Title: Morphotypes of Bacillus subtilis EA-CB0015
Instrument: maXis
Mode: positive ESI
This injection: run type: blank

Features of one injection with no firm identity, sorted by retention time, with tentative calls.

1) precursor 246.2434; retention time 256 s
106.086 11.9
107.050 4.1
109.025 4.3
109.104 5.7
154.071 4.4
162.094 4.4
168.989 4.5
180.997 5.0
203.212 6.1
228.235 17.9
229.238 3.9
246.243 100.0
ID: Tentative composition C14H32NO2+.

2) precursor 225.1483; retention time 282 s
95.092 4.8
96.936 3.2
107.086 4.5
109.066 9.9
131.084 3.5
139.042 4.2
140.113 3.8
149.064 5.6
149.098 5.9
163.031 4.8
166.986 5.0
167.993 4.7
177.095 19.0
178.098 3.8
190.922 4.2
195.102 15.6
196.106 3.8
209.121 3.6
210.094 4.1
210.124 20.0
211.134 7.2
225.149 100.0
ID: Tentative composition C13H21O3+.

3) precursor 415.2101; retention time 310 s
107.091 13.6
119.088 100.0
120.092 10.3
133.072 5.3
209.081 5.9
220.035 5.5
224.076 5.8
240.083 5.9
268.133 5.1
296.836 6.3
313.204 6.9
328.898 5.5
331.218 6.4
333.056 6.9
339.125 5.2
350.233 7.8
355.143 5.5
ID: Tentative composition C24H31O6+. Much of the strong signal is not assigned to this ion.

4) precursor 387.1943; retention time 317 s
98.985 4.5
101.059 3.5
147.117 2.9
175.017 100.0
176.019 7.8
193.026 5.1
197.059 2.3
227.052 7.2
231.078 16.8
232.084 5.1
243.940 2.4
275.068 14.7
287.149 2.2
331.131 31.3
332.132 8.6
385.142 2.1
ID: Tentative composition C19H32O6P+.
Ranked candidates for C19H31O6P [M+H]+: CC(C)(C)c1ccc(OP2(=O)OCC(CO)(CO)CO2)c(C(C)(C)C)c1 (in silico): 0.18 | not listed: 0.82
Assigned peaks: 98.985 H4O4P+ | 175.017 C6H8O4P+ | 193.026 C6H10O5P+ | 231.078 C10H16O4P+ | 275.068 C11H16O6P+ | 331.131 C15H24O6P+ (C4H8 lost)

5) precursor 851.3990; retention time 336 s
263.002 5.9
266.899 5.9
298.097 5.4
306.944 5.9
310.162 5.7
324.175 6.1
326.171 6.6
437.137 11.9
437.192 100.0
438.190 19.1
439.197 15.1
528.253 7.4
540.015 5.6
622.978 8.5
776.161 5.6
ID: Tentative composition C48H60NaO12+.

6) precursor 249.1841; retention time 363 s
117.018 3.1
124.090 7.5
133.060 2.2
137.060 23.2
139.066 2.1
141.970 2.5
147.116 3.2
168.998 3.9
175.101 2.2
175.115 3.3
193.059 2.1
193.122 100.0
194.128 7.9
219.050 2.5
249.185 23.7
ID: Tentatively 3',5'-Bis(tert-butyl)-4'-hydroxyacetophenone, CC(=O)c1cc(C(C)(C)C)c(O)c(C(C)(C)C)c1 (C16H24O2, [M+H]+). A better scan would help confirm this.
Ranked candidates for C16H24O2 [M+H]+: 3',5'-Bis(tert-butyl)-4'-hydroxyacetophenone, CC(=O)c1cc(C(C)(C)C)c(O)c(C(C)(C)C)c1: 0.62 | not listed: 0.38
Assigned peaks: 137.060 C8H9O2+ | 193.122 C12H17O2+ (C4H8 lost) | 249.185 C16H25O2+ precursor

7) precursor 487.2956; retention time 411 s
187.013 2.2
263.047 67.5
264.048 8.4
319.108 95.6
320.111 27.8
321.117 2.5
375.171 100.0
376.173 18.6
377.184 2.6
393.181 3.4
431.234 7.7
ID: Tentatively CC(C)(C)c1cc2c(c(C(C)(C)C)c1)OP(=O)(O)Oc1c(cc(C(C)(C)C)cc1C(C)(C)C)C2 (C29H43O4P, [M+H]+). Class: Organic phosphoric acids and derivatives.
Ranked candidates for C29H43O4P [M+H]+: CC(C)(C)c1cc2c(c(C(C)(C)C)c1)OP(=O)(O)Oc1c(cc(C(C)(C)C)cc1C(C)(C)C)C2: 0.58 | not listed: 0.42
Assigned peaks: 263.047 C13H12O4P+ | 319.108 C17H20O4P+ | 375.171 C21H28O4P+ | 431.234 C25H36O4P+ (C4H8 lost)

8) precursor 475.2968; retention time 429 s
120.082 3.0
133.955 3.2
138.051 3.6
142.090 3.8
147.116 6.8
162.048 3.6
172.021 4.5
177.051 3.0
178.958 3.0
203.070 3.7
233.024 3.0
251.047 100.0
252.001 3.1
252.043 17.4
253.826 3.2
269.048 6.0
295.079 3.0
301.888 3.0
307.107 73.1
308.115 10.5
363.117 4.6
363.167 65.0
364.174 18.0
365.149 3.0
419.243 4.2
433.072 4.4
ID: Ion formula C28H44O4P+; adduct and structure open. A better scan would help confirm this.

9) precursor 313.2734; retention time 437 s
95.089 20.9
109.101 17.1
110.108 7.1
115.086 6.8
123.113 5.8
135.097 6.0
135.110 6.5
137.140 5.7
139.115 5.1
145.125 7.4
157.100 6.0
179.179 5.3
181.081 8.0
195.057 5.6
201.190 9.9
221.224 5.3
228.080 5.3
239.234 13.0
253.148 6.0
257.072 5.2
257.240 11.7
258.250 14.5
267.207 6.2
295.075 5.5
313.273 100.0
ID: Ion formula C19H37O3+; adduct and structure open. A better scan would help confirm this.

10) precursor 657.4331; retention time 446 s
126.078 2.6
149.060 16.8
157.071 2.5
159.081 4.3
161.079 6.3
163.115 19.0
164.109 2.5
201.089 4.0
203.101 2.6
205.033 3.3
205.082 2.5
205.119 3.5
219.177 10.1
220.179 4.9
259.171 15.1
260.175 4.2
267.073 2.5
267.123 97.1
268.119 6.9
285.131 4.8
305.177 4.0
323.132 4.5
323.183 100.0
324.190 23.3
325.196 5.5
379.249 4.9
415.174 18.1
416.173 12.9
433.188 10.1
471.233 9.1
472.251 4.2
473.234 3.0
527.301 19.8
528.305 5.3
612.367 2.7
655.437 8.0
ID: Tentatively CC(C)(C)c1cc(CCC(=O)OCC(CO)(CO)COC(=O)CCc2cc(C(C)(C)C)c(O)c(C(C)(C)C)c2)cc(C(C)(C)C)c1O (C39H60O8, [M+H]+). Class: Benzene and substituted derivatives.
Ranked candidates for C39H60O8 [M+H]+: CC(C)(C)c1cc(CCC(=O)OCC(CO)(CO)COC(=O)CCc2cc(C(C)(C)C)c(O)c(C(C)(C)C)c2)cc(C(C)(C)C)c1O: 0.63 | CC(C)(C)c1cc(CCC(=O)OCC(C)(COC(=O)CCc2cc(C(C)(C)C)c(O)c(C(C)(C)C)c2)C(O)O)cc(C(C)(C)C)c1O: 0.07 | not listed: 0.30
Assigned peaks: 149.060 C9H9O2+ | 159.081 C11H11O+ | 219.177 C15H23O+ | 259.171 C17H23O2+ | 267.123 C14H19O5+ | 323.183 C25H23+ | 379.249 C22H35O5+ | 415.174 C23H27O7+ | 433.188 C23H29O8+ | 527.301 C31H43O7+

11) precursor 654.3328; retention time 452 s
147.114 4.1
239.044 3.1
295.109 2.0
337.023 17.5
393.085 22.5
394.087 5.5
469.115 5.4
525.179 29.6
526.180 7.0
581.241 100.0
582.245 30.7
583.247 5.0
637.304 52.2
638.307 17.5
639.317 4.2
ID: Formula candidates: C42H44N3O4+ (98% of fragment height). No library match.

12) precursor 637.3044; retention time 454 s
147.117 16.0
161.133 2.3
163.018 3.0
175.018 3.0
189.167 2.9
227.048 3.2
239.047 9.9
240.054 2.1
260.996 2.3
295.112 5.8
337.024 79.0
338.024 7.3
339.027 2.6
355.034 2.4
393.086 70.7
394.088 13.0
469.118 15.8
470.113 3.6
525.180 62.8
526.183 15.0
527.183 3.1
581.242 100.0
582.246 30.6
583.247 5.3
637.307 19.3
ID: Tentative composition C33H51O8P2+.
Assigned peaks: 147.117 C11H15+ | 393.086 C15H23O8P2+ | 469.118 C21H27O8P2+ | 525.180 C25H35O8P2+ | 581.242 C29H43O8P2+ (C4H8 lost) | 637.307 C33H51O8P2+ precursor

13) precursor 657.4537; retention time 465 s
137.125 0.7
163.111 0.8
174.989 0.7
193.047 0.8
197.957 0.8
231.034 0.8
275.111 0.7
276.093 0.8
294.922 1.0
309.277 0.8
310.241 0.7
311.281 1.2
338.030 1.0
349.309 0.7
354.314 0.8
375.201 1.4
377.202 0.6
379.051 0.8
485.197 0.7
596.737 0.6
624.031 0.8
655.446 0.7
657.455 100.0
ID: Tentative composition C34H66NaO10+. Another ion of the same compound would help confirm this.

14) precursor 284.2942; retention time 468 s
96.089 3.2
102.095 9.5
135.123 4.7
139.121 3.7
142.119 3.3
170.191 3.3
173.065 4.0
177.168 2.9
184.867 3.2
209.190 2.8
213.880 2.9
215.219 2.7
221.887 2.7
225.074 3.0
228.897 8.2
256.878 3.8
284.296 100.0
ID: Tentative composition C18H38NO+.

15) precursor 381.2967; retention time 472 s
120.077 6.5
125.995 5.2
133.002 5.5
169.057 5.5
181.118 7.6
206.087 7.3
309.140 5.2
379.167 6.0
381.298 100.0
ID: Ion formula C21H42NaO4+; adduct and structure open. Another ion of the same compound would help confirm this.

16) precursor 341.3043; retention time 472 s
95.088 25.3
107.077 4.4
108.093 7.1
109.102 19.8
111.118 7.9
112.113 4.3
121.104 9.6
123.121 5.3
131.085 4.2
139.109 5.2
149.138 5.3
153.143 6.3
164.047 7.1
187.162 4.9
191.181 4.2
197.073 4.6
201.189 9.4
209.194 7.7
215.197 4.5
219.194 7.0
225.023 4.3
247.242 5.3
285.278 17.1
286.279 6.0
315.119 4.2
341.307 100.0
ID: Tentative composition C21H41O3+.
